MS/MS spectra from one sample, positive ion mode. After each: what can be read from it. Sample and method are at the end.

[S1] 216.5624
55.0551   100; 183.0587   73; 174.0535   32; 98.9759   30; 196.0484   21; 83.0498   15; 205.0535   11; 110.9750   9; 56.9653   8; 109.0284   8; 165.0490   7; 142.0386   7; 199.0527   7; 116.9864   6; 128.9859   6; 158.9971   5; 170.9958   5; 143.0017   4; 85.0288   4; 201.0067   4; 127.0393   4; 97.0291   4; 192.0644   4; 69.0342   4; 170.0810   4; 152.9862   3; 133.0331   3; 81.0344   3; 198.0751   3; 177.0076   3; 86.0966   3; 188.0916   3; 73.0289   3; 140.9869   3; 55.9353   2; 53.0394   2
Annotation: No confident formula. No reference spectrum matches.

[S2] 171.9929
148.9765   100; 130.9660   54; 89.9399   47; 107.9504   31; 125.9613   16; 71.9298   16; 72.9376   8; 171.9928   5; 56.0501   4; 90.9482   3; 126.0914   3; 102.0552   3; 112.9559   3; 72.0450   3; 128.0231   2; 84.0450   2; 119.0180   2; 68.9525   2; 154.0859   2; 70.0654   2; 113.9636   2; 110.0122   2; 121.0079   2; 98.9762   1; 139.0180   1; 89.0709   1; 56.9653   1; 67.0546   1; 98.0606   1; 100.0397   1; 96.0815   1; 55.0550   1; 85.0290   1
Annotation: Reads as inorganic or metal-containing ion. (p = 0.80).

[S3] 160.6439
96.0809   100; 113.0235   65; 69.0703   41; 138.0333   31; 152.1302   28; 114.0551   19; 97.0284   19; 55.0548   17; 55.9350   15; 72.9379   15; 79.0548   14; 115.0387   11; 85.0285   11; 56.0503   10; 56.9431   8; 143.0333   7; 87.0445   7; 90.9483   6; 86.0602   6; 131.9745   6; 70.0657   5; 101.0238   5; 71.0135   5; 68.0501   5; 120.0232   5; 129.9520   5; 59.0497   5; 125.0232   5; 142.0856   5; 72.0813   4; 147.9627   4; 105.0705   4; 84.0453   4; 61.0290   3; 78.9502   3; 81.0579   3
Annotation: No confident formula. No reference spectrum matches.

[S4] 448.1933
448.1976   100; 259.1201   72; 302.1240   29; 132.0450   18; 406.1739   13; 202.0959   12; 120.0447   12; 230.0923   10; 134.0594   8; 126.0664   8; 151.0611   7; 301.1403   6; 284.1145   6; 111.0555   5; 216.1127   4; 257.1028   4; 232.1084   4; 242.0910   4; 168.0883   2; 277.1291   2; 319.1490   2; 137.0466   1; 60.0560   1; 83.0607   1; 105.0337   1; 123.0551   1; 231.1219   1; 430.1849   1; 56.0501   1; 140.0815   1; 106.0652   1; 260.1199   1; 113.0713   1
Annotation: Fragments with one fitting formula: 126.0664 C5H8N3O+, 111.0555 C5H7N2O+. Tentative formulas, best first: C19H26N7O6+ 0.43. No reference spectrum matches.

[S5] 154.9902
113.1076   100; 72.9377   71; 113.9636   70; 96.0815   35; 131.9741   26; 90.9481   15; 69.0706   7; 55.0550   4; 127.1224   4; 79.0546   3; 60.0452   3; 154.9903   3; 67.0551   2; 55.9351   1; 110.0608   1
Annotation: Reads as inorganic or metal-containing ion. (p = 0.80).

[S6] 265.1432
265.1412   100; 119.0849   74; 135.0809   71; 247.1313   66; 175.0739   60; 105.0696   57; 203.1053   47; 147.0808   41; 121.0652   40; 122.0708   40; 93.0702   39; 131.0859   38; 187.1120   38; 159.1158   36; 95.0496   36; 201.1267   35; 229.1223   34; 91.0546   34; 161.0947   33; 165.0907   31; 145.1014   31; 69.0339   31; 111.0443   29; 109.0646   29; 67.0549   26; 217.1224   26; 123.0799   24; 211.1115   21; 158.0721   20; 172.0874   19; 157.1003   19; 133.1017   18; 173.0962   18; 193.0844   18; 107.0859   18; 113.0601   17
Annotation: Neutral losses: 2 H2O to 229.1223, 3 H2O to 211.1115, CH2O2 + H2O to 201.1267, C6H10O4 to 119.0849. Fragments with one fitting formula: 145.1014 C11H13+, 135.0809 C9H11O+, 133.1017 C10H13+, 131.0859 C10H11+, 122.0708 C6H8N3+, 121.0652 C8H9O+, 113.0601 C6H9O2+, 111.0443 C6H7O2+, 107.0859 C8H11+, 105.0696 C8H9+, 95.0496 C6H7O+, 93.0702 C7H9+, 91.0546 C7H7+, 69.0339 C4H5O+, 67.0549 C5H7+. Commonly read as 91.0546 (benzyl or tropylium), though other structures fit. No confident formula. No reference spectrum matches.

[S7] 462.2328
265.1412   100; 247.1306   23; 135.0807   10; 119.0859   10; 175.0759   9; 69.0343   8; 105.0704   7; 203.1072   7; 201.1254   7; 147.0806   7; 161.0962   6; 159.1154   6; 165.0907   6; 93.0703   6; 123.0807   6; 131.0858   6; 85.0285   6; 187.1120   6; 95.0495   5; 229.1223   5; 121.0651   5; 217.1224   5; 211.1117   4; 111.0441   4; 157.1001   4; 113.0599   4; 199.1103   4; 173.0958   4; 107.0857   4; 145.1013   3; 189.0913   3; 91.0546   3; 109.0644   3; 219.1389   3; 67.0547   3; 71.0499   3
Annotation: Ion C21H36NO10+, likely [M+NH4]+ of C21H32O10; structure open.

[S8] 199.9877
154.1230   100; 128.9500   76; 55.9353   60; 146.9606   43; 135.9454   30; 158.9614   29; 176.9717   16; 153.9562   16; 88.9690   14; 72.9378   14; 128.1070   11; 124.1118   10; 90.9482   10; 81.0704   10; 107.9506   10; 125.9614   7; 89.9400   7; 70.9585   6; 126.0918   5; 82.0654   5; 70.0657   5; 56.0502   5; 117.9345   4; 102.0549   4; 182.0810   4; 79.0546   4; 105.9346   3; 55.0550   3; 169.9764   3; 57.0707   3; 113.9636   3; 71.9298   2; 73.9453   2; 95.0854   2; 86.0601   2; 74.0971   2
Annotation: Reads as inorganic or metal-containing ion. (p = 0.80).

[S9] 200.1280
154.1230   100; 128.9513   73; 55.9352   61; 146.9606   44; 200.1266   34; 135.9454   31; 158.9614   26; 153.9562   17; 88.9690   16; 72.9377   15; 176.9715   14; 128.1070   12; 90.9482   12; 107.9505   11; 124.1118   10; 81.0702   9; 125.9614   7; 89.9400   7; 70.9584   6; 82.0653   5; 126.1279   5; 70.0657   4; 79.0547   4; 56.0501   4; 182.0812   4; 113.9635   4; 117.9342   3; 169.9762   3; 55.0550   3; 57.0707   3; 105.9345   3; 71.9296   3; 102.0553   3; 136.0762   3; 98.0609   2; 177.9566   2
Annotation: Best ion formula, uncertain: C10H18NO3+. This spectrum alone may not be enough to confirm it. Some main peaks are unassigned, so the spectrum may be mixed.

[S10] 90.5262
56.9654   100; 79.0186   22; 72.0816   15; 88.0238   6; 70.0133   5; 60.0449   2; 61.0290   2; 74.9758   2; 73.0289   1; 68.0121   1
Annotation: No confident formula. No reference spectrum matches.

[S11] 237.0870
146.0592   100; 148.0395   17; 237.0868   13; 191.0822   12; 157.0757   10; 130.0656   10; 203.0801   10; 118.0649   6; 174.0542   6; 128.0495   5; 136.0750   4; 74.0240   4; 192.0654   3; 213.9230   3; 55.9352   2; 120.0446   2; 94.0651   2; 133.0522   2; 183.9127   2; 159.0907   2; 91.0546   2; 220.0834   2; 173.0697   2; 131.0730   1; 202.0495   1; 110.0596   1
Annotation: Ion C11H13N2O4+, likely [M+H]+ of C11H12N2O4; structure open.

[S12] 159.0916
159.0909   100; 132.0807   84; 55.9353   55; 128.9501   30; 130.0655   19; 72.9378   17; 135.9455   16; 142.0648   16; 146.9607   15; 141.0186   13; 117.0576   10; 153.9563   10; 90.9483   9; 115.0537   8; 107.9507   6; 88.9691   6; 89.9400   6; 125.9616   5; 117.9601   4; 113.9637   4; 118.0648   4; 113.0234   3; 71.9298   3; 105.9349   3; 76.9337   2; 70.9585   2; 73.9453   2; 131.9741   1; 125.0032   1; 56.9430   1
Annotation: Composition C10H11N2+; not identified further.

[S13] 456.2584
456.2604   100 C23H38NO8+ precursor; 294.2046   64; 134.0960   26 C9H12N+; 206.1167   9; 222.1853   7 C14H24NO+; 234.1505   6; 276.1952   5 C17H26NO2+; 85.0285   4 C4H5O2+; 221.1399   4; 69.0344   3 C4H5O+; 148.1112   3; 160.1120   3 C11H14N+; 135.1163   2; 133.1015   2; 204.1743   2; 97.0284   2; 107.0859   2; 168.1025   2; 110.0970   2; 162.1272   2; 119.0859   1; 295.2077   1; 61.0291   1; 93.0701   1; 57.0341   1; 248.1992   1; 105.0705   1; 95.0855   1; 122.0961   1; 175.1482   1; 121.1017   1; 87.0447   1; 73.0290   1; 55.0547   1; 96.0809   1; 81.0338   1
Annotation: Best ion formula, uncertain: C23H38NO8+. (p = 0.70).

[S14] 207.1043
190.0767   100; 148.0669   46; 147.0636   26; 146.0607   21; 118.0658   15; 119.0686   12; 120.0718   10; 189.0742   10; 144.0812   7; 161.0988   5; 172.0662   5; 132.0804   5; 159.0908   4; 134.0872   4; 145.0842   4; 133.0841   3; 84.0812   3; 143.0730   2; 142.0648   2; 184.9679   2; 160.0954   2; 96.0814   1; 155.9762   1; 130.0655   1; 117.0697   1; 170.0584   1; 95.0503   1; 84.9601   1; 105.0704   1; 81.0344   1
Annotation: Best ion formula, uncertain: C11H13N2O2+. What was isolated is the M+2 isotope of that ion.

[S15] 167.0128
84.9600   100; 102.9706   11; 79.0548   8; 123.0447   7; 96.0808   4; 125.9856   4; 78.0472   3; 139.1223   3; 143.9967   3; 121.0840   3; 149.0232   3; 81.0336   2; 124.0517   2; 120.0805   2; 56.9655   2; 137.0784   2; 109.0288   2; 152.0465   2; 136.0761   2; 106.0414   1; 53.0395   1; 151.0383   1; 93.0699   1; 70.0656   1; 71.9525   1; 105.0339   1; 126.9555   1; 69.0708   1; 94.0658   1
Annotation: Reads as inorganic or metal-containing ion. (p = 0.80).

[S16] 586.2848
292.1906   100 C17H26NO3+; 454.2428   77 C23H36NO8+; 586.2894   14 C28H44NO12+ precursor; 274.1778   9; 160.1124   3; 119.0852   3; 234.1474   3; 134.0967   3; 148.1115   3; 85.0289   3; 69.0340   3; 133.1005   3; 188.1431   2; 193.1104   2; 202.1596   2; 105.0699   2; 174.1263   2; 146.0960   2; 455.2451   2; 131.0844   2; 97.0283   2; 147.1163   2; 293.1927   2; 260.1637   2; 107.0857   1; 57.0340   1; 162.1273   1; 172.1107   1; 220.1702   1; 173.1325   1; 87.0438   1; 121.0879   1; 232.1317   1
Annotation: Best ion formula, uncertain: C28H44NO12+. (p = 0.52).
